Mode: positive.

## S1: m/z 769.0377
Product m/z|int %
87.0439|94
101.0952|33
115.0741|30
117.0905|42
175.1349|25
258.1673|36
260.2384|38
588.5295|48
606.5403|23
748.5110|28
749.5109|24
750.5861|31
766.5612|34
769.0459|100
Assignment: By mass alone: 87.0439 C4H7O2+. No formula scored well. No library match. It comes off at 522 s.

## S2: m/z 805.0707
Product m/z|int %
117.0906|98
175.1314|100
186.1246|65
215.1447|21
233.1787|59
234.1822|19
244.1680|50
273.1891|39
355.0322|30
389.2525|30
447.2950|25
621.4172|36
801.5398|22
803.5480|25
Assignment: No formula scored well. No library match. It comes off at 523 s.

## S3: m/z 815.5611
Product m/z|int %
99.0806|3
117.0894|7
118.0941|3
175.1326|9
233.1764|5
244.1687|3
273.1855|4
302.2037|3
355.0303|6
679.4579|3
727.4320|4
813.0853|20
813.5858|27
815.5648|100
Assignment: By mass alone: 99.0806 C6H11O+. No formula scored well. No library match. It comes off at 523 s.

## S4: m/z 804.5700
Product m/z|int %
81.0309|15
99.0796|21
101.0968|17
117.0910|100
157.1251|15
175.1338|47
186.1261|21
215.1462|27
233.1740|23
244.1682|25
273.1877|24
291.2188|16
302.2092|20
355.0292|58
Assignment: By mass alone: 117.0910 C6H13O2+, 101.0968 C6H13O+. No formula scored well. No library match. It comes off at 524 s.

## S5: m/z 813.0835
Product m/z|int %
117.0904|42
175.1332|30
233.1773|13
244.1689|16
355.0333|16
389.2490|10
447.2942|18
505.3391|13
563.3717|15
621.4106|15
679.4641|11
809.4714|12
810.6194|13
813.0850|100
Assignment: No formula scored well. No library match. It comes off at 524 s.

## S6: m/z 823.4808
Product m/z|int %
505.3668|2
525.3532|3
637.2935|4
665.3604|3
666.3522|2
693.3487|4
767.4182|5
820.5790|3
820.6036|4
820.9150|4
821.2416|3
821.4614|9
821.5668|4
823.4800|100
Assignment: Tentative composition C42H72NaO14+. A better scan would help confirm this. It comes off at 525 s.

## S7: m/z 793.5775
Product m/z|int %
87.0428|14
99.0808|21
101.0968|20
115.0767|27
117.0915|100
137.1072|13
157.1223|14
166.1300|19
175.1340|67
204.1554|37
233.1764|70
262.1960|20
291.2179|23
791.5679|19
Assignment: By mass alone: 157.1223 C9H17O2+, 137.1072 C8H13N2+, 117.0915 C6H13O2+, 101.0968 C6H13O+, 99.0808 C6H11O+. No formula scored well. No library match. It comes off at 526 s.

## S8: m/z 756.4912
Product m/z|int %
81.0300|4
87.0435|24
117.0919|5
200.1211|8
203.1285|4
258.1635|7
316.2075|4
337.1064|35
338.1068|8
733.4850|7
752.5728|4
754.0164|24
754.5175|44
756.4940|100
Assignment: By mass alone: 87.0435 C4H7O2+. No formula scored well. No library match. It comes off at 526 s.

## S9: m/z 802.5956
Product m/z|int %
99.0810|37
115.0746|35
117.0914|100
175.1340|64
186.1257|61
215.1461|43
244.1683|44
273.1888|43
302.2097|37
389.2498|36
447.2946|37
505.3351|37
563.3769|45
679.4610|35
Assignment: By mass alone: 117.0914 C6H13O2+, 99.0810 C6H11O+. No formula scored well. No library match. It comes off at 526 s.

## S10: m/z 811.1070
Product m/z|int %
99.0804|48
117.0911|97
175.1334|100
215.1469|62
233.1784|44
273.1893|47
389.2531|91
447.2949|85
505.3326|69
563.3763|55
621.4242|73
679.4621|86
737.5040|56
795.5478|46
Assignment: By mass alone: 117.0911 C6H13O2+. No formula scored well. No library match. It comes off at 527 s.

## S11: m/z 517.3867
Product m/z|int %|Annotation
101.0681|6|
102.0633|4|
129.0568|5|
151.1162|4|
195.1372|16|C12H19O2+
213.1489|4|C12H21O3+
233.1152|54|C12H18NaO3+
234.1167|5|
235.0785|5|
235.1263|27|
391.3847|4|
469.3814|4|
515.3510|29|
517.3868|100|C30H54NaO5+ (precursor)
Assignment: C30H54NaO5+; most likely C30H54O5 as [M+Na]+. No structure assigned. A better scan would help confirm this. It comes off at 528 s.

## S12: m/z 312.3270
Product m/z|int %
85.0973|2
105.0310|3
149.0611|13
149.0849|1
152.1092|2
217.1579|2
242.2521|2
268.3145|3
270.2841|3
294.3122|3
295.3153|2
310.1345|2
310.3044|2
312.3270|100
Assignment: Tentative composition C20H42NO+. A better scan would help confirm this. It comes off at 528 s.

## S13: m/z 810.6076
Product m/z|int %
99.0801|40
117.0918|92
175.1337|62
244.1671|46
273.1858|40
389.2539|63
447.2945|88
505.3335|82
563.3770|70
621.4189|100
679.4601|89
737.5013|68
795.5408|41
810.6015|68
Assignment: By mass alone: 117.0918 C6H13O2+. No formula scored well. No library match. It comes off at 528 s.

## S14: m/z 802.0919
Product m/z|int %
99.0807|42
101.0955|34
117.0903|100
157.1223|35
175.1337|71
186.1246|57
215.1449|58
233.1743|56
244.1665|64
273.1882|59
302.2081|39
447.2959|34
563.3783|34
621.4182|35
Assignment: By mass alone: 157.1223 C9H17O2+, 99.0807 C6H11O+. No formula scored well. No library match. It comes off at 529 s.

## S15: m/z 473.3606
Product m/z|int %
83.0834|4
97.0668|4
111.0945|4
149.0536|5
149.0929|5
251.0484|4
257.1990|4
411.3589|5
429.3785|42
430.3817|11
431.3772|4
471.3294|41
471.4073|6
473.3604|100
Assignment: Tentative composition C30H49O4+. A better scan would help confirm this. It comes off at 530 s.

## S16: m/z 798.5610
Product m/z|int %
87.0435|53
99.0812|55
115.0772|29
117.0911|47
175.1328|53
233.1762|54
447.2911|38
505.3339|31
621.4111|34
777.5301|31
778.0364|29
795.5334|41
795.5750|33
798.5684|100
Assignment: By mass alone: 117.0911 C6H13O2+, 99.0812 C6H11O+, 87.0435 C4H7O2+. No formula scored well. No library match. It comes off at 531 s.

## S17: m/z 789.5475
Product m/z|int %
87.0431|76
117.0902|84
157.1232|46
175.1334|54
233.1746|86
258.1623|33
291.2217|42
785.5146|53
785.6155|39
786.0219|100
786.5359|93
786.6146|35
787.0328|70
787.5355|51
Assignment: By mass alone: 87.0431 C4H7O2+. No formula scored well. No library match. It comes off at 531 s.

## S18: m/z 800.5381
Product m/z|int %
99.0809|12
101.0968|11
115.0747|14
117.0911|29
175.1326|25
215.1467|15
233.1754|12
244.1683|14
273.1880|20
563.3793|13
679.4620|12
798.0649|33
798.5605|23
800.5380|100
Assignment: Tentative composition C43H79NO10P+. A better scan would help confirm this. It comes off at 531 s.

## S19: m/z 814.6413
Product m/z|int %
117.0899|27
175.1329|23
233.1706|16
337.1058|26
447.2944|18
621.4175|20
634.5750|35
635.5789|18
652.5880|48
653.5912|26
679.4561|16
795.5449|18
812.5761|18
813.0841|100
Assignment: Tentative composition C46H88NO10+. It comes off at 532 s.

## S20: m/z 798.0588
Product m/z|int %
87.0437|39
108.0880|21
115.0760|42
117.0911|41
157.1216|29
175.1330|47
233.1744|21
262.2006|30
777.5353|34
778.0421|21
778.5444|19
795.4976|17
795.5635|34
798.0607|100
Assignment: By mass alone: 117.0911 C6H13O2+, 115.0760 C6H11O2+, 87.0437 C4H7O2+. No formula scored well. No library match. It comes off at 532 s.

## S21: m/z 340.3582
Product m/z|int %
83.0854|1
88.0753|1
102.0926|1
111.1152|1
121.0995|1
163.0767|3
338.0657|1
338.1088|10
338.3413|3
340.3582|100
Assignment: Tentative composition C22H46NO+. It comes off at 532 s.

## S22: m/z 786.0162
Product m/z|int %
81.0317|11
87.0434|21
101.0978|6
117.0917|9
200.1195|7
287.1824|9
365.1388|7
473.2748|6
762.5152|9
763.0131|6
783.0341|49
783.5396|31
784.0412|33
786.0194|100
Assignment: By mass alone: 117.0917 C6H13O2+, 87.0434 C4H7O2+. No formula scored well. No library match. It comes off at 533 s.

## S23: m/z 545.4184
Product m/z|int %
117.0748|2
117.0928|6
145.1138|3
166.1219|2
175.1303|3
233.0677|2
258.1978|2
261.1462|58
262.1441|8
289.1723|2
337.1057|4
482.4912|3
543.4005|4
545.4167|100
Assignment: Tentative composition C34H57O5+. A better scan would help confirm this. It comes off at 534 s.

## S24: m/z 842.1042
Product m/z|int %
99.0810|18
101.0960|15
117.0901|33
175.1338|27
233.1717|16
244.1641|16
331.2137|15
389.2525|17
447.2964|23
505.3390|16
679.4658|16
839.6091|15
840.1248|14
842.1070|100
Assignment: By mass alone: 99.0810 C6H11O+. No formula scored well. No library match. It comes off at 535 s.

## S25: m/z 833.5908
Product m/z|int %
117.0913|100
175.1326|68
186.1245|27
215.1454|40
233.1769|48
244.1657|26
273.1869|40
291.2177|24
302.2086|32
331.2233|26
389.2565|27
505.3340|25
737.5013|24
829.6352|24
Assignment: By mass alone: 117.0913 C6H13O2+. No formula scored well. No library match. It comes off at 535 s.

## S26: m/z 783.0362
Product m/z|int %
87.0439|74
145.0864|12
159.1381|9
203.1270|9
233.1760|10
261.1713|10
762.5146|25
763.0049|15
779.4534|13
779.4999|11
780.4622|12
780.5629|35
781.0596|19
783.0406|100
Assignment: By mass alone: 159.1381 C9H19O2+, 145.0864 C7H13O3+, 87.0439 C4H7O2+. No formula scored well. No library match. It comes off at 535 s.

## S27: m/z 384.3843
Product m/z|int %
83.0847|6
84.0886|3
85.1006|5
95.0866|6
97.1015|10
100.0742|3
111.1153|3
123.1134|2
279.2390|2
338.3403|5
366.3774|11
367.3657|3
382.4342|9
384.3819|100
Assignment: Tentative composition C24H50NO2+. It comes off at 536 s.

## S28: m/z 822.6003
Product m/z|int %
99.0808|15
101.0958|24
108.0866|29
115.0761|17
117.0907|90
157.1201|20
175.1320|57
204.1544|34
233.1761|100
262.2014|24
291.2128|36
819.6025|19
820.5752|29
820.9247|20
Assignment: By mass alone: 115.0761 C6H11O2+, 99.0808 C6H11O+. No formula scored well. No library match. It comes off at 536 s.

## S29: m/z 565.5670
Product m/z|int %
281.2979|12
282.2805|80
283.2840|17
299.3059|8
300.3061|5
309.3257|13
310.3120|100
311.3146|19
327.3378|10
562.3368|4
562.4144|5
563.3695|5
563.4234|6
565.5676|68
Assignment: The ion is C36H73N2O2+. A better scan would help confirm this. It comes off at 537 s.

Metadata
Source: Homo sapiens
Instrument: maXis
Sample metadata: material: feces
Project: Danone fermentation study
